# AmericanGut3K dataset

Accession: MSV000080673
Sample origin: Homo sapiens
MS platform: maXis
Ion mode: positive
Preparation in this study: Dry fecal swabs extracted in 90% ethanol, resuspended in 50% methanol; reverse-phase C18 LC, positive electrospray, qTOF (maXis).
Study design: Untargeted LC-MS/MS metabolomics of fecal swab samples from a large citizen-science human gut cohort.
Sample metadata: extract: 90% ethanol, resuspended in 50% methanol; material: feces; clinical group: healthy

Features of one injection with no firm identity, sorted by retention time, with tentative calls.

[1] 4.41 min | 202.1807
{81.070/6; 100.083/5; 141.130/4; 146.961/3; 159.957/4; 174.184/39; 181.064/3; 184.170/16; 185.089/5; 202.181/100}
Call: C11H24NO2+; most likely C11H23NO2 as [M+H]+. No structure assigned.
Peak formulas, by exact mass: 81.070 = C6H9+; 174.184 = C10H24NO+; 184.170 = C11H22NO+; 202.181 = C11H24NO2+ precursor
Ranked candidates for C11H23NO2 [M+H]+: 0.13 11-aminoundecanoicacid, NCCCCCCCCCCC(=O)O; 0.05 3-hydroxyundecanamide, CCCCCCCCC(O)CC(N)=O; 0.82 none of these

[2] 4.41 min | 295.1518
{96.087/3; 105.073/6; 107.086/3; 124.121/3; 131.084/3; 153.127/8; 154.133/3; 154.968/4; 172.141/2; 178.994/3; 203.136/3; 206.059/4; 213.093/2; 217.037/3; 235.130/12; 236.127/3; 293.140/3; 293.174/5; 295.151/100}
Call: Tentative composition C14H24NaO5+.

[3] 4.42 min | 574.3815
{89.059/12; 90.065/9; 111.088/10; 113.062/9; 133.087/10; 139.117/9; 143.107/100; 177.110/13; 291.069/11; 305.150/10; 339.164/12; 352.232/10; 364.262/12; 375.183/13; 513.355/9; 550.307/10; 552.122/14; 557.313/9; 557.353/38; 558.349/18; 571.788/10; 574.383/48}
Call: C26H56NO12+; most likely C26H52O12 as [M+NH4]+. No structure assigned. This scan alone may not settle the call.
Peak formulas, by exact mass: 89.059 = C4H9O2+; 143.107 = C8H15O2+; 291.069 = C11H15O9+; 352.232 = C16H34NO7+; 375.183 = C14H31O11+; 557.353 = C26H53O12+; 558.349 = C25H52NO12+; 574.383 = C26H56NO12+ precursor
Ranked candidates for C26H52O12 [M+NH4]+: 0.38 CCCCCC(=O)OCCOCCOCCOCCOCCOCCOCCOCCOCCOCCO; 0.07 CCC(C)(C)C(=O)OCCOCCOCCOCCOCCOCCOCCOCCOCCOCCO; 0.55 none of these
